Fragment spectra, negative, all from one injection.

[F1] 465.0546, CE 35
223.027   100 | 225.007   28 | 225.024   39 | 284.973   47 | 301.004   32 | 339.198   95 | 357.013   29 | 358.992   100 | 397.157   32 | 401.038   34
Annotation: Neutral losses: CH2O2 + H2O to 401.038. The spectrum may be mixed. Observed at 2.0 min.

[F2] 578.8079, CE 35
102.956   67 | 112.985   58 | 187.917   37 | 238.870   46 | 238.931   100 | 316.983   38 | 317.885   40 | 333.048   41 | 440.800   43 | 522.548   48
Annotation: Reads as inorganic or metal-containing ion. The spectrum may be mixed. Observed at 0.6 min.

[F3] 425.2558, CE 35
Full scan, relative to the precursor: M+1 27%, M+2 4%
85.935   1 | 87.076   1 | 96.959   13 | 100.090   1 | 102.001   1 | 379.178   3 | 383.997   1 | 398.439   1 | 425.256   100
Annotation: Ion C20H41O7S-, likely [M-H]- of C20H42O7S; structure open. This scan alone may not settle the call. Observed at 2.0 min.
Assigned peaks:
- 96.959 = HO4S-
- 425.256 = precursor
Ranked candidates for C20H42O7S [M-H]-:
- 2-[2-(2-tetradecoxyethoxy)ethoxy]ethyl hydrogen sulfate, CCCCCCCCCCCCCCOCCOCCOCCOS(=O)(=O)O, p=30%
- [2-(2-hydroxyethoxy)-3-octoxydecyl] hydrogen sulfate, CCCCCCCCOC(CCCCCCC)C(COS(=O)(=O)O)OCCO, p=5%
- 1,1,1-triethoxytetradecan-2-yl hydrogen sulfate, CCCCCCCCCCCCC(OS(=O)(=O)O)C(OCC)(OCC)OCC, p=4%
- 1,1,2-triethoxytetradecyl hydrogen sulfate, CCCCCCCCCCCCC(OCC)C(OCC)(OCC)OS(=O)(=O)O, p=3%
- 1,1,2-triethoxytetradecan-2-yl hydrogen sulfate, CCCCCCCCCCCCC(OCC)(OS(=O)(=O)O)C(OCC)OCC, p=3%
- none of these, p=55%

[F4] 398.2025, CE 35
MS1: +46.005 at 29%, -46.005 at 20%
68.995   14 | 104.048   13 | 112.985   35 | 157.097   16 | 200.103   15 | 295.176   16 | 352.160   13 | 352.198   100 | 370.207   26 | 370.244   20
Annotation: Neutral losses: CO to 370.207, CH2O2 to 352.198, C2H6O to 352.160. Observed at 1.8 min.

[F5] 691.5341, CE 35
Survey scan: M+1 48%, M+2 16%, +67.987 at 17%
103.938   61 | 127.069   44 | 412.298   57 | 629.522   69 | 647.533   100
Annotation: Reads as inorganic or metal-containing ion. Observed at 1.5 min.

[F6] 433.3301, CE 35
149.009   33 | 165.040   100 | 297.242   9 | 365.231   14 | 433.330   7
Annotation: Best ion formula, uncertain: C27H45O4-. This scan alone may not settle the call. Some main peaks are unassigned, so the spectrum may be mixed. The spectrum may be mixed. Observed at 2.2 min.

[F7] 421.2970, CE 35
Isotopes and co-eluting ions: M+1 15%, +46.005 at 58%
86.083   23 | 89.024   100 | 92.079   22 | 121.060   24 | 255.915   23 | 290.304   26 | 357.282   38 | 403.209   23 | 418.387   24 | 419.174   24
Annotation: Neutral losses: CH2O2 + H2O to 357.282. Ranked ion formulas (unconfirmed): C25H41O5- (29% of fragment height). Observed at 0.8 min.

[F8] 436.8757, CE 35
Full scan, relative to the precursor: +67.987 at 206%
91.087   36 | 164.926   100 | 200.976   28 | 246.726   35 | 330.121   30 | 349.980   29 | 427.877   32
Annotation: Reads as inorganic or metal-containing ion. Observed at 0.3 min.

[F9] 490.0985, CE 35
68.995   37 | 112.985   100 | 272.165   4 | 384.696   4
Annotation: Reads as inorganic or metal-containing ion. The spectrum may be mixed. Observed at 1.5 min.

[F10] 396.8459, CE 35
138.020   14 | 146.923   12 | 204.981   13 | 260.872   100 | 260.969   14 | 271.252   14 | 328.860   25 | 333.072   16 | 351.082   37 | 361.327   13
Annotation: Reads as inorganic or metal-containing ion. The spectrum may be mixed. Observed at 0.5 min.

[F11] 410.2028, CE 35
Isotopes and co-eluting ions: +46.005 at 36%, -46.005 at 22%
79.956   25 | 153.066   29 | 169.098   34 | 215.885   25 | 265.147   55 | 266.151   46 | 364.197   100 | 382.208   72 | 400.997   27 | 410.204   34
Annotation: Neutral losses: CO to 382.208, CH2O2 to 364.197. Observed at 1.7 min.

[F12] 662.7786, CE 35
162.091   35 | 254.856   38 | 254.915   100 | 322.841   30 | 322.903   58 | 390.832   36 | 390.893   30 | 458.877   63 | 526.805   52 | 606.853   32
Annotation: Reads as inorganic or metal-containing ion. The spectrum may be mixed. Observed at 0.3 min.

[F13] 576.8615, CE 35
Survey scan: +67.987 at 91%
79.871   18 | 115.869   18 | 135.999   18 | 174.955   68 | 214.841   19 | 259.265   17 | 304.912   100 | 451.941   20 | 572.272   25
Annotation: Reads as inorganic or metal-containing ion. Observed at 0.3 min.

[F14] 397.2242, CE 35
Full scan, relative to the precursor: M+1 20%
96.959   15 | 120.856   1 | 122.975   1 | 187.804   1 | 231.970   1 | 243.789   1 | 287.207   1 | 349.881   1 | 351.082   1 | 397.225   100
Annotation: [M-H]- of C18H38O7S; a weak lead is 2-[2-(2-dodecoxyethoxy)ethoxy]ethyl hydrogen sulfate, CCCCCCCCCCCCOCCOCCOCCOS(=O)(=O)O or something close to it. This scan alone may not settle the call. Observed at 1.9 min.
Assigned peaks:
- 96.959 = HO4S-
- 122.975 = C2H3O4S-
- 397.225 = precursor
Ranked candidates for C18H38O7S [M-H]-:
- 2-[2-(2-dodecoxyethoxy)ethoxy]ethyl hydrogen sulfate, CCCCCCCCCCCCOCCOCCOCCOS(=O)(=O)O, p=56%
- none of these, p=44%

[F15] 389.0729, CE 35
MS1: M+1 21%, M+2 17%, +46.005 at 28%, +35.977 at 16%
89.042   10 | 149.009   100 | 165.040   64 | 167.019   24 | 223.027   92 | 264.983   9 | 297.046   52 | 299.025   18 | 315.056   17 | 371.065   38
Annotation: Ranked ion formulas (unconfirmed): C16H13N4O8- (82% of fragment height); C14H18N2O9P- (82% of fragment height). Top candidate: [M-H]- of C16H14N4O8. Under C16H13N4O8-: fragment formulas: 371.065 C16H11N4O7-, 299.025 C9H7N4O8-, 297.046 C10H9N4O7-. Observed at 2.0 min.

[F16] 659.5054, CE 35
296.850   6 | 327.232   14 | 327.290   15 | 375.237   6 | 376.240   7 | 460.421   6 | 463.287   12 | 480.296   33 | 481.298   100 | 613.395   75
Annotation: Best ion formula, uncertain: C36H72N2O6P-. Some main peaks are unassigned, so the spectrum may be mixed. The spectrum may be mixed. Observed at 2.3 min.

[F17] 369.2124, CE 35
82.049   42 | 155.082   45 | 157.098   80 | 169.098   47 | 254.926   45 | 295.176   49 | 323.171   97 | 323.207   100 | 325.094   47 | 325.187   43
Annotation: Best ion formula, uncertain: C17H35O6S-. The selected precursor is its M+2 isotope peak. The spectrum may be mixed. Observed at 1.8 min.

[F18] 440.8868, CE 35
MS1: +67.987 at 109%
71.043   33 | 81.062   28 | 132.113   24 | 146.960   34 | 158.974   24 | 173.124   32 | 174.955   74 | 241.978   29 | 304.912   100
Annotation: Reads as inorganic or metal-containing ion. This scan alone may not settle the call. Observed at 0.4 min.

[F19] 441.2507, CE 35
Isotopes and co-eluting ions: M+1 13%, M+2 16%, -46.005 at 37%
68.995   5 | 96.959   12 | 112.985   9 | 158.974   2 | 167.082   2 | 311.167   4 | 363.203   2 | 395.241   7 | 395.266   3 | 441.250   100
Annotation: Neutral losses: CH2O2 to 395.241, C6H6 to 363.203. Observed at 1.9 min.

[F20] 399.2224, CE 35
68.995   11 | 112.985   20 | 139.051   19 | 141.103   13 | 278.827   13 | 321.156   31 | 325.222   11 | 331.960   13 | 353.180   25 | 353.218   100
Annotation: Neutral losses: CH2O2 to 353.218. The spectrum may be mixed. Observed at 1.8 min.

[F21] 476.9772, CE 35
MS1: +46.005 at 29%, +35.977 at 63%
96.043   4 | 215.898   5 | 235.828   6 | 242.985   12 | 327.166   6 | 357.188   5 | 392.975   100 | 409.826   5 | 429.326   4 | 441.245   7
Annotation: Reads as inorganic or metal-containing ion. Observed at 1.7 min.

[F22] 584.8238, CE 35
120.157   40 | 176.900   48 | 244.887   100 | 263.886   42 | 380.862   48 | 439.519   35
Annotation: Reads as inorganic or metal-containing ion. Observed at 1.3 min.

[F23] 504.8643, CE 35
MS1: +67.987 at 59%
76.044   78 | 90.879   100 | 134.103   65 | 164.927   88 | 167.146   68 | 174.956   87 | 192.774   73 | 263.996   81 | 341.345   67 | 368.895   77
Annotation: Reads as inorganic or metal-containing ion. This scan alone may not settle the call. Observed at 1.4 min.

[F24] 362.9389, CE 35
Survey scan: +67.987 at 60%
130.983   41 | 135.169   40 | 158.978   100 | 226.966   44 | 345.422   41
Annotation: Reads as inorganic or metal-containing ion. Observed at 0.5 min.

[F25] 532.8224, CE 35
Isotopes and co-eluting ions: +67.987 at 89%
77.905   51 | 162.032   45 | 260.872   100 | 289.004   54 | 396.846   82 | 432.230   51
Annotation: Reads as inorganic or metal-containing ion. This scan alone may not settle the call. Observed at 1.0 min.

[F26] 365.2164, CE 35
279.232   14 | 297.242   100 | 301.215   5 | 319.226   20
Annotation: Ranked ion formulas (unconfirmed): C21H33O3S- (65% of fragment height). The spectrum may be mixed. Observed at 2.0 min.

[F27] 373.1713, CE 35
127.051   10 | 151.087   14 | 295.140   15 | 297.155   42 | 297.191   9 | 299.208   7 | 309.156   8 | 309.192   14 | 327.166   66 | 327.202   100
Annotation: Best ion formula, uncertain: C15H25N4O7-. The spectrum may be mixed. Observed at 1.7 min.
Assigned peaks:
- 127.051 = C5H7N2O2-
- 151.087 = C8H11N2O-
- 295.140 = C13H19N4O4-
- 297.155 = C13H21N4O4-
- 309.156 = C14H21N4O4-
- 327.166 = C14H23N4O5-

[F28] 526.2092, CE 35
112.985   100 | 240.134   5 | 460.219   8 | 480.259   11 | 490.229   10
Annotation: Best ion formula, uncertain: C23H33ClN5O7-. This scan alone may not settle the call. Some main peaks are unassigned, so the spectrum may be mixed. The spectrum may be mixed. Observed at 1.6 min.

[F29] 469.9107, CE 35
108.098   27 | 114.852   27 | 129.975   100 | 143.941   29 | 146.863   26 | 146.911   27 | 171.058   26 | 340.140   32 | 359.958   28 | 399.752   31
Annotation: Reads as inorganic or metal-containing ion. Observed at 1.1 min.

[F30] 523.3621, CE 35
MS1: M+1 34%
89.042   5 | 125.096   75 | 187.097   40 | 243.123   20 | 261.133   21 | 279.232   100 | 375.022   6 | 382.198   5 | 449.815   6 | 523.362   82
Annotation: Best ion formula, uncertain: C30H51O7-. Observed at 2.4 min.
Assigned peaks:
- 125.096 = C8H13O-
- 187.097 = C9H15O4-
- 243.123 = C12H19O5-
- 261.133 = C12H21O6-
- 279.232 = C18H31O2-
- 523.362 = precursor

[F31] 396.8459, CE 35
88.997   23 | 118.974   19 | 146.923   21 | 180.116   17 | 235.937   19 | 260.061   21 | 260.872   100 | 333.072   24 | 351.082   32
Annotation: Reads as inorganic or metal-containing ion. This scan alone may not settle the call. The spectrum may be mixed. Observed at 1.2 min.

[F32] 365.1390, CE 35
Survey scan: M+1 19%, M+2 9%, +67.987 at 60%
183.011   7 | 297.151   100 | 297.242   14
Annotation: Unassigned. Observed at 1.8 min.

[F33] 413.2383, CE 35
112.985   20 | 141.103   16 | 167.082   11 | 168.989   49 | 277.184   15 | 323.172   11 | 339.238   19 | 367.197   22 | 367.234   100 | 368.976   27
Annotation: Neutral losses: CH2O2 to 367.234. The spectrum may be mixed. Observed at 1.8 min.

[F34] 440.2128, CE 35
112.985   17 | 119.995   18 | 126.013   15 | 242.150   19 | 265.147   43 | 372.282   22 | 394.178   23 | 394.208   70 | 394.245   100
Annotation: Neutral losses: CH2O2 to 394.208. Ranked ion formulas (unconfirmed): C25H31FN3OS- (83% of fragment height). The spectrum may be mixed. Observed at 1.8 min.

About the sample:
Organism or sample type: Homo sapiens
Acquired on: Obitrap ID-X Tribrid
Material: tibial bone
Time: 2-10 days (fresh, pre-placement)
Clinical group: deceased body donor
Method: HILIC, negative ESI, metabolomics
Decomposition stage: Fresh
Study: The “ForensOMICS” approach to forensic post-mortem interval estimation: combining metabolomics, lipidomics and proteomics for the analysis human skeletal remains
